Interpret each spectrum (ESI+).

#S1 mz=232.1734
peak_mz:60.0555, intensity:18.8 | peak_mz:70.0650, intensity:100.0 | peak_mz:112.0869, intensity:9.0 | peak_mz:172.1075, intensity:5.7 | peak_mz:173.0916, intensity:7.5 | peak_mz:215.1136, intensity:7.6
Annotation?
C11H23N2O3+; most likely C11H22N2O3 as [M+H]+. No structure assigned. Class: Carboxylic acids and derivatives. What was isolated is the M+1 isotope of that ion. (p = 0.80) The spectrum may be mixed. Eluted at 15.1 min. Collision energy 50.

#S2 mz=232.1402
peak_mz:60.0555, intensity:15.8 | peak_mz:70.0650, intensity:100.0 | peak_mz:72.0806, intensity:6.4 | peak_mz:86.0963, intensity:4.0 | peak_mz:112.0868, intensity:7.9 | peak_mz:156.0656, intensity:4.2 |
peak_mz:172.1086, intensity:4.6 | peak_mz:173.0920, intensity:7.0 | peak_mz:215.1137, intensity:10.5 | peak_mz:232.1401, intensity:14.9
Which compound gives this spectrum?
[M+H]+ of C8H17N5O3; a weak lead is Arginylglycine, N=C(N)NCCCC(N)C(=O)NCC(=O)O or something close to it. (p = 0.64). Eluted at 15.1 min. Collision energy 50.
Assigned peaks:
- 70.0650 C4H8N+
- 72.0806 C4H10N+
- 86.0963 C5H12N+
- 112.0868 C5H10N3+
- 172.1086 C7H14N3O2+ loss of CH4N2O
- 173.0920 C7H13N2O3+ loss of CH5N3
- 215.1137 C8H15N4O3+ loss of NH3
- 232.1401 C8H18N5O3+ (precursor)
Possible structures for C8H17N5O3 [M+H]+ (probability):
- Arginylglycine, N=C(N)NCCCC(N)C(=O)NCC(=O)O 64%
- other 36%

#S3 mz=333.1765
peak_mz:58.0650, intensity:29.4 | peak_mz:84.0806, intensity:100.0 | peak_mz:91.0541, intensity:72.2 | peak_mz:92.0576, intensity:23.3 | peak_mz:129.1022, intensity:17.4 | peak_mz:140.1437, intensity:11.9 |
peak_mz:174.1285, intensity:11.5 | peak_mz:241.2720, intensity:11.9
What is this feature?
C13H25N4O6+; most likely C13H24N4O6 as [M+H]+. No structure assigned. (p = 0.84) The spectrum may be mixed. Eluted at 15.1 min. Collision energy 50.
Assigned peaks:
- 58.0650 C3H8N+
- 84.0806 C5H10N+
- 91.0541 C7H7+
- 129.1022 C6H13N2O+
- 140.1437 C9H18N+
- 174.1285 C12H16N+

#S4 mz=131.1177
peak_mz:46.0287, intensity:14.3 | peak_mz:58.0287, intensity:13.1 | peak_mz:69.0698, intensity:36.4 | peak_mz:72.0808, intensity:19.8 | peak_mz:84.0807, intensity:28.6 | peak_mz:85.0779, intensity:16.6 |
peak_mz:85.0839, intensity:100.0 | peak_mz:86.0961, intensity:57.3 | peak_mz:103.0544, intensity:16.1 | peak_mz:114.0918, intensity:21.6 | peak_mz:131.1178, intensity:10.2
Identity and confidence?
The ion is C6H15N2O+. (p = 1.00). Eluted at 15.1 min. Collision energy 50.
Assigned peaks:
- 46.0287 CH4NO+ loss of C5H11N
- 58.0287 C2H4NO+ loss of C4H11N
- 69.0698 C5H9+ loss of CH6N2O
- 72.0808 C4H10N+ loss of C2H5NO
- 84.0807 C5H10N+ loss of CH5NO
- 86.0961 C5H12N+ loss of CH3NO
- 114.0918 C6H12NO+ loss of NH3
- 131.1178 C6H15N2O+ (precursor)

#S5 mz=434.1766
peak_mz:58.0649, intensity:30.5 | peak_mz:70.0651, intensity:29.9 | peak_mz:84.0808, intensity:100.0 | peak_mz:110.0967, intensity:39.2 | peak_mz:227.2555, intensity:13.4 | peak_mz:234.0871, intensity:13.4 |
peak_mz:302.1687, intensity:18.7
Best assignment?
Fragments with one fitting formula: 110.0967 C7H12N+, 84.0808 C5H10N+, 70.0651 C4H8N+, 58.0649 C3H8N+. Possible markers: 84.0808 (lysine or pipecolate immonium), 70.0651 (proline immonium). Formula: undetermined. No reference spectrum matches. Eluted at 15.1 min. Collision energy 50.

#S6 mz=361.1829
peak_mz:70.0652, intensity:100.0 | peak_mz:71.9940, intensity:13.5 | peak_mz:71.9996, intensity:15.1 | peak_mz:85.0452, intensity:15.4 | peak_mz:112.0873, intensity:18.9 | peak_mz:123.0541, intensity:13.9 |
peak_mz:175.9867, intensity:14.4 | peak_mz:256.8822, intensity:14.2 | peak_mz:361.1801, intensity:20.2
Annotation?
C13H25N6O6+; most likely C13H24N6O6 as [M+H]+. No structure assigned. This scan alone may not settle the call. (p = 0.92). Eluted at 15.1 min. Collision energy 50.
Assigned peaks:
- 70.0652 C4H8N+
- 112.0873 C5H10N3+
- 361.1801 C13H25N6O6+ (precursor)

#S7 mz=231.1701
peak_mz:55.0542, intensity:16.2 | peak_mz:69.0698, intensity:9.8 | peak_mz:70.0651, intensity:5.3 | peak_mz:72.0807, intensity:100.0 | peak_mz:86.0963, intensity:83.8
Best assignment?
[M+H]+ of C11H22N2O3; a weak lead is ValylIsoleucine, CCC(C)C(NC(=O)C(N)C(C)C)C(=O)O or something close to it. Class: Carboxylic acids and derivatives. (p = 0.55). Eluted at 15.2 min. Collision energy 50.
Assigned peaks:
- 55.0542 C4H7+
- 69.0698 C5H9+
- 70.0651 C4H8N+
- 72.0807 C4H10N+
- 86.0963 C5H12N+

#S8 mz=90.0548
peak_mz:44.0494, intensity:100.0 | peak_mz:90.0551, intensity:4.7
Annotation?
Tentatively Alanine, CC(N)C(=O)O (C3H7NO2, [M+H]+). (p = 0.51). Eluted at 15.2 min. Collision energy 50.
Assigned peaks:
- 44.0494 C2H6N+ loss of CH2O2
- 90.0551 C3H8NO2+ (precursor)
Possible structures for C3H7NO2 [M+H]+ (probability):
- Alanine, CC(N)C(=O)O 51%
- Sarcosine, CNCC(=O)O 13%
- other 36%

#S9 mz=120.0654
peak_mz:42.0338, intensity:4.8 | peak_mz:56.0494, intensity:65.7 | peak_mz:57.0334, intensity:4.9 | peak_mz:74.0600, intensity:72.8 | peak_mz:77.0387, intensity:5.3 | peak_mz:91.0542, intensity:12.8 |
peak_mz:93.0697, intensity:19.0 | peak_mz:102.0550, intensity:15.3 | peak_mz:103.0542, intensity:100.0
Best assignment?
The ion is C4H10NO3+. Class: Carboxylic acids and derivatives. (p = 1.00). Eluted at 15.2 min. Collision energy 50.
Assigned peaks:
- 42.0338 C2H4N+ loss of C2H6O3
- 56.0494 C3H6N+ loss of CH2O2 + H2O
- 57.0334 C3H5O+ loss of CH5NO2
- 74.0600 C3H8NO+ loss of CH2O2
- 102.0550 C4H8NO2+ loss of H2O

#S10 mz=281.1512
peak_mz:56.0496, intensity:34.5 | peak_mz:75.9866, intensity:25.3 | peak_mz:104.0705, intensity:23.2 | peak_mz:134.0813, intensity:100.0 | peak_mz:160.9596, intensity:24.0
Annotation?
Fragments with one fitting formula: 134.0813 C5H12NO3+, 104.0705 C4H10NO2+, 56.0496 C3H6N+. Formula: undetermined. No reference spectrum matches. Eluted at 15.2 min. Collision energy 50.

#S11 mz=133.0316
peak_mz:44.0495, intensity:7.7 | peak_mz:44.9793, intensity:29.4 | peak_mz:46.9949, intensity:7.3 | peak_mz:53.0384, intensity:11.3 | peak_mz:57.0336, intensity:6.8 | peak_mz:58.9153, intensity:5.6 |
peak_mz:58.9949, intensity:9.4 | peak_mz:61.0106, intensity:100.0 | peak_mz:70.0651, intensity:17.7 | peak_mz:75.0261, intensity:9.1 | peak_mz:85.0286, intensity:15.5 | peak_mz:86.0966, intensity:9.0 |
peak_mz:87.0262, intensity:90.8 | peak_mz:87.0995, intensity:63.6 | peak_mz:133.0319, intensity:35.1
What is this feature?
Losses from the precursor: CH2O2 to 87.0262. Fragments with one fitting formula: 85.0286 C4H5O2+, 57.0336 C3H5O+, 53.0384 C4H5+. Formula: undetermined. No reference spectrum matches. The spectrum may be mixed. Eluted at 15.2 min. Collision energy 50.

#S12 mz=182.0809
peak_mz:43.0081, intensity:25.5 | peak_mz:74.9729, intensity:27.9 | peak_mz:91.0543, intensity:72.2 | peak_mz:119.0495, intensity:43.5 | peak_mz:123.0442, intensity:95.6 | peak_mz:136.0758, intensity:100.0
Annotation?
[M+H]+ of C9H11NO3, probably Tyrosine, NC(Cc1ccc(O)cc1)C(=O)O. (p = 0.90). Eluted at 15.2 min. Collision energy 50.
Assigned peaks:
- 91.0543 C7H7+ benzyl/tropylium
- 119.0495 C8H7O+ loss of CH5NO2
- 123.0442 C7H7O2+ loss of C2H5NO
- 136.0758 C8H10NO+ tyrosine immonium
Possible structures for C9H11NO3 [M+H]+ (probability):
- Tyrosine, NC(Cc1ccc(O)cc1)C(=O)O 90%
- other 10%

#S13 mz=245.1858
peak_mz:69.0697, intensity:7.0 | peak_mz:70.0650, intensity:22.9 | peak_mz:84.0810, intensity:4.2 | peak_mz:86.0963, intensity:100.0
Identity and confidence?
[M+H]+ of C12H24N2O3; a weak lead is H-Leu-Ile-OH, CCC(C)C(NC(=O)C(N)CC(C)C)C(=O)O or something close to it. (p = 0.57). Eluted at 15.2 min. Collision energy 50.
Assigned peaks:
- 69.0697 C5H9+
- 70.0650 C4H8N+
- 84.0810 C5H10N+
- 86.0963 C5H12N+

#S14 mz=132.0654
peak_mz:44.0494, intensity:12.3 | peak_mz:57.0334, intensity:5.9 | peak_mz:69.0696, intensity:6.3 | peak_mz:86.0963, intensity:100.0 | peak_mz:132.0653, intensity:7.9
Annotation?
The ion is C5H10NO3+. Some main peaks are unassigned, so the spectrum may be mixed. The spectrum may be mixed. Eluted at 15.2 min. Collision energy 50.

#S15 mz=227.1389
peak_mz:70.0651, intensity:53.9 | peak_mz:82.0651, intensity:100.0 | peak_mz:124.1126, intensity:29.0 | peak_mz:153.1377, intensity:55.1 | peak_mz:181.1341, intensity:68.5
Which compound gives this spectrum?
C11H19N2O3+; most likely C11H18N2O3 as [M+H]+. No structure assigned. (p = 0.86). Eluted at 15.2 min. Collision energy 50.
Assigned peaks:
- 70.0651 C4H8N+
- 82.0651 C5H8N+
- 124.1126 C8H14N+
- 153.1377 C9H17N2+ loss of C2H2O3
- 181.1341 C10H17N2O+ loss of CH2O2

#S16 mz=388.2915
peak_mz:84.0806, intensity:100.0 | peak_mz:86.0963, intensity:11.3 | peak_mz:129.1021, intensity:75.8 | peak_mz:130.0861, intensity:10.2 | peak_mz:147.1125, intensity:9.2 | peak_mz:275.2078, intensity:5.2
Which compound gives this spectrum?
C18H38N5O4+; most likely C18H37N5O4 as [M+H]+. No structure assigned. (p = 0.99). Eluted at 15.2 min. Collision energy 50.
Assigned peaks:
- 84.0806 C5H10N+
- 86.0963 C5H12N+
- 129.1021 C6H13N2O+
- 130.0861 C6H12NO2+
- 147.1125 C6H15N2O2+
- 275.2078 C12H27N4O3+
Possible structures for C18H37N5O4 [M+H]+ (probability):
- lysylleucyllysine, CC(C)CC(NC(=O)C(N)CCCCN)C(=O)NC(CCCCN)C(=O)O 13%
- leucyllysyllysine, CC(C)CC(N)C(=O)NC(CCCCN)C(=O)NC(CCCCN)C(=O)O 4%
- lysylisoleucyllysine, CCC(C)C(NC(=O)C(N)CCCCN)C(=O)NC(CCCCN)C(=O)O 4%
- other 79%

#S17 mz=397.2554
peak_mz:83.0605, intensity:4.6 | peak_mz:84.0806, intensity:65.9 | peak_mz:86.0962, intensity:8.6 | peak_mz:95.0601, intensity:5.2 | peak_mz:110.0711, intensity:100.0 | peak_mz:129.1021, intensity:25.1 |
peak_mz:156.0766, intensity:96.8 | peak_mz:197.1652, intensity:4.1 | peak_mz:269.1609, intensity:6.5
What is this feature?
[M+H]+ of C18H32N6O4; a weak lead is CC(C)CC(NC(=O)C(Cc1cnc[nH]1)NC(=O)C(N)CCCCN)C(=O)O or something close to it. (p = 0.53). Eluted at 15.2 min. Collision energy 50.
Assigned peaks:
- 83.0605 C4H7N2+
- 84.0806 C5H10N+
- 86.0962 C5H12N+
- 95.0601 C5H7N2+
- 110.0711 C5H8N3+
- 129.1021 C6H13N2O+
- 156.0766 C6H10N3O2+
- 197.1652 C11H21N2O+
- 269.1609 C12H21N4O3+

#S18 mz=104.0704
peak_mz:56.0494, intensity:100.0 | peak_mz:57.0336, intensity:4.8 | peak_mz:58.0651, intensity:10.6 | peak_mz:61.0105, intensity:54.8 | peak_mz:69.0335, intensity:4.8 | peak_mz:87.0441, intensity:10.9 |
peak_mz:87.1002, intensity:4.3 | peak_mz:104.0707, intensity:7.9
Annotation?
C4H10NO2+; most likely C4H9NO2 as [M+H]+. No structure assigned. (p = 0.86). Eluted at 15.2 min. Collision energy 50.
Assigned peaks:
- 56.0494 C3H6N+ loss of CH4O2
- 57.0336 C3H5O+ loss of CH5NO
- 58.0651 C3H8N+ loss of CH2O2
- 69.0335 C4H5O+ loss of H2O + NH3
- 87.0441 C4H7O2+ loss of NH3
- 104.0707 C4H10NO2+ (precursor)
Possible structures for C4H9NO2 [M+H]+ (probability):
- (3-aminooxetan-3-yl)methanol, NC1(CO)COC1 11%
- other 89%

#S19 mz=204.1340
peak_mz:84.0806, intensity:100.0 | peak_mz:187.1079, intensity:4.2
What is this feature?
[M+H]+ of C8H17N3O3; a weak lead is lysylglycine, NCCCCC(N)C(=O)NCC(=O)O or something close to it. Class: Carboxylic acids and derivatives. (p = 0.67). Eluted at 15.2 min. Collision energy 50.
Assigned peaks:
- 84.0806 C5H10N+
- 187.1079 C8H15N2O3+ loss of NH3
Possible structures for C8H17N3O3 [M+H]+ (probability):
- lysylglycine, NCCCCC(N)C(=O)NCC(=O)O 67%
- other 33%

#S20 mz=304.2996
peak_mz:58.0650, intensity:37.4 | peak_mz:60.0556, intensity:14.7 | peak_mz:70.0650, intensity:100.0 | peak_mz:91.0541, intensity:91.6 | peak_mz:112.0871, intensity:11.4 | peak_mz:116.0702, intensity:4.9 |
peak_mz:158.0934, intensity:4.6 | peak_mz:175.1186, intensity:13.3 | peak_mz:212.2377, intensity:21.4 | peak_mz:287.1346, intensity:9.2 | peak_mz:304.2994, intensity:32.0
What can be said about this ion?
[M]+ of C21H38N; a weak lead is Benzododecinium, CCCCCCCCCCCC[N+](C)(C)Cc1ccccc1 or something close to it. The call may need more than this one scan. (p = 0.50) The spectrum may be mixed. Eluted at 15.2 min. Collision energy 50.
Assigned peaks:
- 58.0650 C3H8N+
- 70.0650 C4H8N+
- 91.0541 C7H7+
- 212.2377 C14H30N+ loss of C7H8
- 304.2994 C21H38N+ (precursor)
Possible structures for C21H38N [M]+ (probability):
- Benzododecinium, CCCCCCCCCCCC[N+](C)(C)Cc1ccccc1 50%
- other 50%

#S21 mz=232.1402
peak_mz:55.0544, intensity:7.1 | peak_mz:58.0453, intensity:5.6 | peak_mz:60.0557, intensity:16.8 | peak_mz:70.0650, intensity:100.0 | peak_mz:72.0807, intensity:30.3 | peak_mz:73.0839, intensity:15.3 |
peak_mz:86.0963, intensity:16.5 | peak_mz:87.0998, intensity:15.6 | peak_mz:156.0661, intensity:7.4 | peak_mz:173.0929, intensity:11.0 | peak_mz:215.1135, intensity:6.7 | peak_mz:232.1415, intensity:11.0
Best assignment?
[M+H]+ of C8H17N5O3; a weak lead is Arginylglycine, N=C(N)NCCCC(N)C(=O)NCC(=O)O or something close to it. (p = 0.61). Eluted at 15.2 min. Collision energy 50.
Assigned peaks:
- 55.0544 C4H7+
- 70.0650 C4H8N+
- 72.0807 C4H10N+
- 86.0963 C5H12N+
- 173.0929 C7H13N2O3+ loss of CH5N3
- 215.1135 C8H15N4O3+ loss of NH3
- 232.1415 C8H18N5O3+ (precursor)
Possible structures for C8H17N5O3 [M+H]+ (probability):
- Arginylglycine, N=C(N)NCCCC(N)C(=O)NCC(=O)O 61%
- other 39%

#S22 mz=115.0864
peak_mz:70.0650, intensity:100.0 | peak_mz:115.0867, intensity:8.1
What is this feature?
C5H11N2O+; most likely C5H10N2O as [M+H]+. No structure assigned. Class: Carboxylic acids and derivatives. (p = 0.83). Eluted at 15.2 min. Collision energy 50.
Assigned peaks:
- 70.0650 C4H8N+ loss of CH3NO
- 115.0867 C5H11N2O+ (precursor)
Possible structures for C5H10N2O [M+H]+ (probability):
- prolinamide, NC(=O)C1CCCN1 17%
- 3-aminopiperidin-2-one, NC1CCCNC1=O 3%
- other 80%

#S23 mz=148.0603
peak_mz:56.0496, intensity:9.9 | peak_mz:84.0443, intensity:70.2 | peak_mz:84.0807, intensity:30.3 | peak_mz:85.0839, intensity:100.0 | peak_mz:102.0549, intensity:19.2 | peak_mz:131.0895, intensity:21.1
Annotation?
The ion is C5H10NO4+. May be an in-source fragment. Some main peaks are unassigned, so the spectrum may be mixed. The spectrum may be mixed. Eluted at 15.2 min. Collision energy 50.

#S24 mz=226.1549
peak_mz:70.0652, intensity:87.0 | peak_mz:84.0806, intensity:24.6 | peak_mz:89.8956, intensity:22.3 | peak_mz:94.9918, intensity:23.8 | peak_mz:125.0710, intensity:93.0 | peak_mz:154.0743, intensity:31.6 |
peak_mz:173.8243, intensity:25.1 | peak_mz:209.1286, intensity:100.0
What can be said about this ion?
C11H20N3O2+; most likely C11H19N3O2 as [M+H]+. No structure assigned. (p = 0.80) The spectrum may be mixed. Eluted at 15.2 min. Collision energy 50.
Assigned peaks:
- 70.0652 C4H8N+
- 84.0806 C5H10N+
- 125.0710 C6H9N2O+
- 154.0743 C7H10N2O2+•
- 209.1286 C11H17N2O2+ loss of NH3
Possible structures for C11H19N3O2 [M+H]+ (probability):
- NCCCCC1NC(=O)C2CCCN2C1=O 30%
- other 70%

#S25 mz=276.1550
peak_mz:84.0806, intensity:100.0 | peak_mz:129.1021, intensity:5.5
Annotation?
[M+H]+ of C11H21N3O5; a weak lead is lysylglutamic acid, NCCCCC(N)C(=O)NC(CCC(=O)O)C(=O)O or something close to it. (p = 0.54). Eluted at 15.2 min. Collision energy 50.
Assigned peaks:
- 84.0806 C5H10N+
- 129.1021 C6H13N2O+
Possible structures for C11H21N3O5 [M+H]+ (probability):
- lysylglutamic acid, NCCCCC(N)C(=O)NC(CCC(=O)O)C(=O)O 54%
- gamma-Glutamyllysine, NCCCCC(NC(=O)CCC(N)C(=O)O)C(=O)O 3%
- other 43%

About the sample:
Instrument: Thermo Orbitrap Exploris 240
Sample: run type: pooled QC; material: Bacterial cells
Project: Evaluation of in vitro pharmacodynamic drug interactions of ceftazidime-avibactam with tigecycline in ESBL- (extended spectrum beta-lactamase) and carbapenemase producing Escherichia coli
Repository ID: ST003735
